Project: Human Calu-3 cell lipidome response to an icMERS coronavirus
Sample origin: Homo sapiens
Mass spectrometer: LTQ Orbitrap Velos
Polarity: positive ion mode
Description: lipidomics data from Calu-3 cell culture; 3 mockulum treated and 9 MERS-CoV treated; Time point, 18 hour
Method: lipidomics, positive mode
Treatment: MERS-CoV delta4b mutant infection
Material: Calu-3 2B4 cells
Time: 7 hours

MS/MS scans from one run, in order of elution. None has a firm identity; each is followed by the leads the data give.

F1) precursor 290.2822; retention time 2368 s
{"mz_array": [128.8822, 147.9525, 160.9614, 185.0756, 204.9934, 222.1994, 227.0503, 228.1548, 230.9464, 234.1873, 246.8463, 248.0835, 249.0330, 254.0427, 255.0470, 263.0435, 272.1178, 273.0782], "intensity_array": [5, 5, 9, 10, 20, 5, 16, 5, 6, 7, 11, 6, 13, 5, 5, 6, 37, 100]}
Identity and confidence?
Tentative composition C20H36N+. Much of the strong signal is not assigned to this ion.

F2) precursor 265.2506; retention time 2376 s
{"mz_array": [95.0849, 97.0643, 97.1006, 109.1006, 111.0799, 111.1162, 121.1007, 123.1164, 135.1164, 137.1320, 149.1321, 151.1475, 163.1473, 191.1789, 222.9759, 223.9775, 247.2411, 265.2512], "intensity_array": [12, 4, 15, 12, 6, 8, 9, 6, 11, 3, 8, 4, 6, 3, 38, 31, 23, 100], "ion": ["C7H11+", "C6H9O+", "C7H13+", "C8H13+", "C7H11O+", "C8H15+", "C9H13+", "C9H15+", "C10H15+", "C10H17+", "C11H17+", "C11H19+", "C12H19+", "C14H23+ (C4H10O lost)", "", "", "C18H31+ (H2O lost)", "C18H33O+ precursor"]}
What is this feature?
The ion is C18H33O+. Class: Fatty Acyls.

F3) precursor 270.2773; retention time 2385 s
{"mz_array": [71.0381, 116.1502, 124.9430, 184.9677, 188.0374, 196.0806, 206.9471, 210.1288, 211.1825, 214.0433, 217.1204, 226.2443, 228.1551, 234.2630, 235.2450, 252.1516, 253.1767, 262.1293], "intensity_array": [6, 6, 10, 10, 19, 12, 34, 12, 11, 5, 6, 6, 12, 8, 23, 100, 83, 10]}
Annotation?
The ion is C17H36NO+. A better scan would help confirm this. Much of the strong signal is not assigned to this ion.

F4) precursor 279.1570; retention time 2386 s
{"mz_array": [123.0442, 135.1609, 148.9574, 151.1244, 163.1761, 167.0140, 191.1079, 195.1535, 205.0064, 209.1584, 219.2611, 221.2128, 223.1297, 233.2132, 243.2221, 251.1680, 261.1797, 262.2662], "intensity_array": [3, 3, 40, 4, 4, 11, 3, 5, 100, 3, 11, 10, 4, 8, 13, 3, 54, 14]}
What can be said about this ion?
The ion is C16H23O4+. A better scan would help confirm this. Much of the strong signal is not assigned to this ion.

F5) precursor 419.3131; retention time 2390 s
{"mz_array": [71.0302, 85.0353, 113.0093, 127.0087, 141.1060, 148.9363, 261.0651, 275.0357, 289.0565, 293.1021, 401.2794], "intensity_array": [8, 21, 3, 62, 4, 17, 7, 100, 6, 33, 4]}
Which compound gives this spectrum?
Tentative composition C26H43O4+. A better scan would help confirm this. Much of the strong signal is not assigned to this ion.

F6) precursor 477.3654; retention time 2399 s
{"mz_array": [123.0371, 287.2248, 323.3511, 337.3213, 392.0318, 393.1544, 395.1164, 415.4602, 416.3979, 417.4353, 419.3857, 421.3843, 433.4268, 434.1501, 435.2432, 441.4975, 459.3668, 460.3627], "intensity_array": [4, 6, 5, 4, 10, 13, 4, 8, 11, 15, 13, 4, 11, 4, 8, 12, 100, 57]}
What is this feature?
Tentative composition C28H49N2O4+. A better scan would help confirm this.

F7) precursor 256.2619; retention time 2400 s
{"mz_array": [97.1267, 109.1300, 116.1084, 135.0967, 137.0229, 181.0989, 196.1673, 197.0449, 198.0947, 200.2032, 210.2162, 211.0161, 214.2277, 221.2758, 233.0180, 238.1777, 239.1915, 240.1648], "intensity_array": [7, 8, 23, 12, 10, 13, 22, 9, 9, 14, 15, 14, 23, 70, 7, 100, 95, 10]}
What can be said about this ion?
Tentative composition C16H34NO+. A better scan would help confirm this. Much of the strong signal is not assigned to this ion.

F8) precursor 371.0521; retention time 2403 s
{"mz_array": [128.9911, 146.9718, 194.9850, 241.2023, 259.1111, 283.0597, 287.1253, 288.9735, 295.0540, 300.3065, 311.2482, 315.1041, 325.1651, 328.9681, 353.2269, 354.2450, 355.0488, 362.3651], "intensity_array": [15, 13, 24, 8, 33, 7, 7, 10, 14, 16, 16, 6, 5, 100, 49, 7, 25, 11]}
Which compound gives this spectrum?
Reads as metal adduct ion. A better scan would help confirm this.

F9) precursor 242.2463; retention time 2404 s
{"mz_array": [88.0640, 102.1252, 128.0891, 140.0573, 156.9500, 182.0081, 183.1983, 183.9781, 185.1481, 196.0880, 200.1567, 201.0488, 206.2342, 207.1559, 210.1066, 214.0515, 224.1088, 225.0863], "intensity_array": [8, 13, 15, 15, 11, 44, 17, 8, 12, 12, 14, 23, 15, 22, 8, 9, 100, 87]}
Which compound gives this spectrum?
Tentative composition C15H32NO+. A better scan would help confirm this. Much of the strong signal is not assigned to this ion.

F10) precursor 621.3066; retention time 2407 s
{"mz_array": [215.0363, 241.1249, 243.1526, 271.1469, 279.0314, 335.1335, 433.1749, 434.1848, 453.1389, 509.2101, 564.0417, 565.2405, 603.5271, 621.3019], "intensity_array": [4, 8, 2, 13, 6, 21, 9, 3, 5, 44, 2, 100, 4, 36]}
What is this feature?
The ion is C33H51O7P2+. A better scan would help confirm this. Much of the strong signal is not assigned to this ion.

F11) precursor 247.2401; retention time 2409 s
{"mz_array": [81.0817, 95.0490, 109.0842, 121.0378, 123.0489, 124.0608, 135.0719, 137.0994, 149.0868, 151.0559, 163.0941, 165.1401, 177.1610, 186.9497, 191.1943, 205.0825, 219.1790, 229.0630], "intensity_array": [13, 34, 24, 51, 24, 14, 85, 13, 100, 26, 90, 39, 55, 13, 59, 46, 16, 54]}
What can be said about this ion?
The ion is C18H31+. A better scan would help confirm this. Much of the strong signal is not assigned to this ion.

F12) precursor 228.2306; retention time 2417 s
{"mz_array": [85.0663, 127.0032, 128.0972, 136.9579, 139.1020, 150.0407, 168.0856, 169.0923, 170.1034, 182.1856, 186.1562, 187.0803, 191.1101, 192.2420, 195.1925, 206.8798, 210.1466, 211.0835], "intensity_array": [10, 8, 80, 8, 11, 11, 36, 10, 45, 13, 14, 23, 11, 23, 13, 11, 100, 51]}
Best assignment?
Tentative composition C14H30NO+. Much of the strong signal is not assigned to this ion.

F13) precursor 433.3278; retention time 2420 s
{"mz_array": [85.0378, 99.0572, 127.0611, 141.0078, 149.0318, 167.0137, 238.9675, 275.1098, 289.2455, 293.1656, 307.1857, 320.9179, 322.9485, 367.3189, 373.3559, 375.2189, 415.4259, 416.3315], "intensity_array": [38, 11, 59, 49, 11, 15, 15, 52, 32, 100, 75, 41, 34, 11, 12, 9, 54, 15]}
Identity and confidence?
Tentative composition C27H45O4+. A better scan would help confirm this. Much of the strong signal is not assigned to this ion.

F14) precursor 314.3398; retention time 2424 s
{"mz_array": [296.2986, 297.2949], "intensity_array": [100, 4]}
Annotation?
Tentative composition C20H44NO+. A better scan would help confirm this.

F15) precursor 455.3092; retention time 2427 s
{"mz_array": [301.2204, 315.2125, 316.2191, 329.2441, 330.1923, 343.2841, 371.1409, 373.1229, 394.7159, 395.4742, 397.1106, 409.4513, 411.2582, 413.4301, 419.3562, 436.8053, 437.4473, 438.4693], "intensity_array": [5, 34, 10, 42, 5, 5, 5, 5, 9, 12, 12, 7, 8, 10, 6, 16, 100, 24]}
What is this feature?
Tentative composition C27H44NaO4+. A better scan would help confirm this.

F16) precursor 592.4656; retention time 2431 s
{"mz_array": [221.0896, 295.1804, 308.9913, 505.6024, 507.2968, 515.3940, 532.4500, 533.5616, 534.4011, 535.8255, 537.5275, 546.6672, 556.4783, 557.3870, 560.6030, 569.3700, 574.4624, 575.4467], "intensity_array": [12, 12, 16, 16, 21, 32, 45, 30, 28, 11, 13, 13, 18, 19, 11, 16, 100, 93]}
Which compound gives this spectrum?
The ion is C32H67NO6P+. A better scan would help confirm this.

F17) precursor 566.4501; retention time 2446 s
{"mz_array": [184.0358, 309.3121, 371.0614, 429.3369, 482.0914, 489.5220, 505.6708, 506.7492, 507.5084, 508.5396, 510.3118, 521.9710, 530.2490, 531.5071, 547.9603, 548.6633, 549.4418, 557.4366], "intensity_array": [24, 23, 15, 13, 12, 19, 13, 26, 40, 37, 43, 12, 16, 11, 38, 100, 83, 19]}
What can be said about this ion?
The ion is C30H65NO6P+. A better scan would help confirm this. Much of the strong signal is not assigned to this ion.

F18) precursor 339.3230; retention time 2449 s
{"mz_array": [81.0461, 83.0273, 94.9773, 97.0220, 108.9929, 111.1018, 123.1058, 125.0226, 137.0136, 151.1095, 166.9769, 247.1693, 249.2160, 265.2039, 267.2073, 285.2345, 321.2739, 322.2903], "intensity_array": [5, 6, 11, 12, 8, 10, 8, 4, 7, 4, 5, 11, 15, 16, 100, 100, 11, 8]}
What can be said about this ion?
The ion is C22H43O2+. A better scan would help confirm this. Much of the strong signal is not assigned to this ion.

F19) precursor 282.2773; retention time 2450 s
{"mz_array": [95.0851, 97.1007, 100.0752, 109.1008, 111.1164, 114.0910, 121.1009, 125.0957, 128.1067, 135.1165, 142.1223, 149.1322, 156.1380, 163.1478, 177.1633, 247.2414, 265.2520, 282.2783], "intensity_array": [8, 12, 6, 7, 9, 10, 7, 5, 8, 11, 6, 10, 5, 7, 4, 34, 32, 100], "ion": ["C7H11+", "C7H13+", "C5H10NO+", "C8H13+", "C8H15+", "C6H12NO+", "C9H13+", "C8H13O+", "C7H14NO+", "C10H15+", "C8H16NO+", "C11H17+", "C9H18NO+", "", "", "C18H31+ (H2O + NH3 lost)", "C18H33O+ (NH3 lost)", "C18H36NO+ precursor"]}
Annotation?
Tentatively the lipid FA 18:1 amide (C18H35NO, [M+H]+).

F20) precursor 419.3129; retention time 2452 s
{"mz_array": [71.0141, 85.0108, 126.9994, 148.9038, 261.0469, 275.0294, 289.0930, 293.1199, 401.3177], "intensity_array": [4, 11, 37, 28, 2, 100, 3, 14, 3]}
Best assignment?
Tentative composition C26H43O4+. A better scan would help confirm this. Much of the strong signal is not assigned to this ion.

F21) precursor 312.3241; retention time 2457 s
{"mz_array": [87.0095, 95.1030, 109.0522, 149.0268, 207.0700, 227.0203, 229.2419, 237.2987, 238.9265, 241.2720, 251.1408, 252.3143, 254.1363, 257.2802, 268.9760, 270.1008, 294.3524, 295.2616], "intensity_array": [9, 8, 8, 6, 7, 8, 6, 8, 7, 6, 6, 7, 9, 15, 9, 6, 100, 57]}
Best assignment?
Tentative composition C20H42NO+. A better scan would help confirm this.

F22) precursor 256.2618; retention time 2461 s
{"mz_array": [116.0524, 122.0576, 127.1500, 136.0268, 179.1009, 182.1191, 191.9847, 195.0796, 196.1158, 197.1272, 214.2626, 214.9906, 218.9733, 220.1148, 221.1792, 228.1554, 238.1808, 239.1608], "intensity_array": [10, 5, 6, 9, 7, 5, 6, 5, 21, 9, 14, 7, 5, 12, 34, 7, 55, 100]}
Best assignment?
Tentative composition C16H34NO+. Much of the strong signal is not assigned to this ion.

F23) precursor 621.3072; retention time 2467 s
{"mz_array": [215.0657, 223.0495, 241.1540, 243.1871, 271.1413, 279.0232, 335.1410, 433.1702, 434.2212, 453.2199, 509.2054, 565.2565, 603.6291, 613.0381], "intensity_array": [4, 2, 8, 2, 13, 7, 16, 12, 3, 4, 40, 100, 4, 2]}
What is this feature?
The ion is C33H51O7P2+. A better scan would help confirm this. Much of the strong signal is not assigned to this ion.

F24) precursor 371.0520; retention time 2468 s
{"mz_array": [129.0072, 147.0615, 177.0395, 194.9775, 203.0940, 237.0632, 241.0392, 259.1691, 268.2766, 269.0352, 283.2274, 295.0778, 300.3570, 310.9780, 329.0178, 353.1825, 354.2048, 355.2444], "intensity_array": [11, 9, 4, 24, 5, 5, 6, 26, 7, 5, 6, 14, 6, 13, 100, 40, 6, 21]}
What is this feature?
Reads as metal adduct ion. A better scan would help confirm this.

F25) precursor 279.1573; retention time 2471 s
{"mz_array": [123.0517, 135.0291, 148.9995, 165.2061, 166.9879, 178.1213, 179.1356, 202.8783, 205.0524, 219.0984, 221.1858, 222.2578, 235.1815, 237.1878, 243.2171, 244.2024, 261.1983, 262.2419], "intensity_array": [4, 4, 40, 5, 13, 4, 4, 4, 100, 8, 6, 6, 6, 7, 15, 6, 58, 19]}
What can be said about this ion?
The ion is C16H23O4+. A better scan would help confirm this. Much of the strong signal is not assigned to this ion.
